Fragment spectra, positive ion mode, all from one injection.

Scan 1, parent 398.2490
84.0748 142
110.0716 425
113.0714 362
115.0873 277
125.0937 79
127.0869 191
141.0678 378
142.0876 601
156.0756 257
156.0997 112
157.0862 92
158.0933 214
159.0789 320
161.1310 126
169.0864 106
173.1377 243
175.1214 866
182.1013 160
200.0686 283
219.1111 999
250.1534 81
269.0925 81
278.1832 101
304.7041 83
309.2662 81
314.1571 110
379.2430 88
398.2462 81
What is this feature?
By mass alone: 142.0876 C7H12NO2+, 115.0873 C5H11N2O+, 113.0714 C5H9N2O+, 110.0716 C5H8N3+. tR 242 s.

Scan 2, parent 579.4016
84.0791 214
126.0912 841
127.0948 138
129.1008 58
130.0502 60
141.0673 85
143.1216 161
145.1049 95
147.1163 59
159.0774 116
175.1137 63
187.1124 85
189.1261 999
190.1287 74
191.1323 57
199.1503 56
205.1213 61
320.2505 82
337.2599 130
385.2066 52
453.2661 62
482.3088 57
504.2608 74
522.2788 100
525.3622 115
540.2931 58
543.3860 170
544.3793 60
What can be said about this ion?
Likely formula C32H54N2O7 ([M+H]+, ion C32H55N2O7+). tR 248 s.

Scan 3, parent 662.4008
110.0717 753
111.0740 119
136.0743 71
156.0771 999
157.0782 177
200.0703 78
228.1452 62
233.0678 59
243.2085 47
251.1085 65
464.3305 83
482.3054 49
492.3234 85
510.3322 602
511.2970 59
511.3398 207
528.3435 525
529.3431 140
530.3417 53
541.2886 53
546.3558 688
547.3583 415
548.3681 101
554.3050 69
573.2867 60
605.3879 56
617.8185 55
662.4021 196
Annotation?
By mass alone: 156.0771 C6H10N3O2+, 110.0717 C5H8N3+. tR 250 s.

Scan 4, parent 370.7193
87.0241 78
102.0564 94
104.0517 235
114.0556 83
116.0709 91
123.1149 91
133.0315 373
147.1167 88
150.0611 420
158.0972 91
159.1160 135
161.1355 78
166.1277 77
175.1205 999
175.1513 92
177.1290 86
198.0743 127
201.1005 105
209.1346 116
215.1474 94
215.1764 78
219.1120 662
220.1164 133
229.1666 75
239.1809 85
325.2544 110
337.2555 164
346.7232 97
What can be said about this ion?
By mass alone: 158.0972 C11H12N+, 116.0709 C5H10NO2+, 114.0556 C5H8NO2+, 102.0564 C4H8NO2+. tR 250 s.

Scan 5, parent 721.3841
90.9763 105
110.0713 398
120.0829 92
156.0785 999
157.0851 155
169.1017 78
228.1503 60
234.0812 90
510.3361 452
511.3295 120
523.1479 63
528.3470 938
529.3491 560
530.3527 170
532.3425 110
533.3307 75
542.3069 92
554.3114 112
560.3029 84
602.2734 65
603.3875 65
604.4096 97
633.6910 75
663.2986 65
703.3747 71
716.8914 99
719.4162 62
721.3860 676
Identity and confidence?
By mass alone: 169.1017 C13H13+, 110.0713 C5H8N3+. Candidate ion formulas, none certain: C42H54N2NaO7+ (86% of fragment height). tR 250 s.

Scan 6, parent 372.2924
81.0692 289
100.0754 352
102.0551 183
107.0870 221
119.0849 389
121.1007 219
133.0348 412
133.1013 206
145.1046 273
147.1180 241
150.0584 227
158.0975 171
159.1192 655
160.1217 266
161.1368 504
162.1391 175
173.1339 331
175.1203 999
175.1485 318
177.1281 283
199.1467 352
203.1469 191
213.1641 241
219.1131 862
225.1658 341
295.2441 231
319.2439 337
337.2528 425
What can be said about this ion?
By mass alone: 173.1339 C13H17+, 158.0975 C11H12N+, 147.1180 C11H15+, 133.1013 C10H13+, 107.0870 C8H11+, 102.0551 C4H8NO2+. tR 250 s.

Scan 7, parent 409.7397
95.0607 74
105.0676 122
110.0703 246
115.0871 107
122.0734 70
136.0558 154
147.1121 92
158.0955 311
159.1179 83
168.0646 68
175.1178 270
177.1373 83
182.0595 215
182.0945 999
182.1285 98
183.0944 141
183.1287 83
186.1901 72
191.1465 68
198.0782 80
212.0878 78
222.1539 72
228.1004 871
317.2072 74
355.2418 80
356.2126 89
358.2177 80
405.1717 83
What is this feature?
By mass alone: 159.1179 C12H15+, 115.0871 C5H11N2O+, 95.0607 C5H7N2+. tR 251 s.

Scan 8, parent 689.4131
95.0606 46 C5H7N2+
96.9175 33
110.0711 492 C5H8N3+
136.0765 63 C8H10NO+
142.0477 33
156.0773 896 C6H10N3O2+
157.0793 88
337.2641 40 C23H33N2+
378.1449 57
389.1783 35
459.2988 45
465.3355 40 C26H45N2O5+
485.2489 53
492.3378 79
510.3356 391 C30H44N3O4+
511.3381 56
514.3190 97 C30H44NO6+
528.3446 999 C30H46N3O5+
529.3486 491
530.3443 44 C26H48N3O8+
544.2164 35
546.3589 43
583.2323 33
633.3138 34
654.4041 33
671.4148 98
672.3994 59
689.4124 933 C36H57N4O9+ precursor
What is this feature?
Best ion formula, uncertain: C36H57N4O9+. (p = 0.54). tR 251 s.

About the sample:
MS platform: maXis
Run type: standard
Method: maXis Q-ToF LC-MS/MS
Material: synthetic conjugated bile acid mixture (bile acids CA, CDCA, DCA, HDCA, UDCA, muricholic acids with amino acids)
Project: Synthetic Conjugated Bile Acid Mixtures qtof
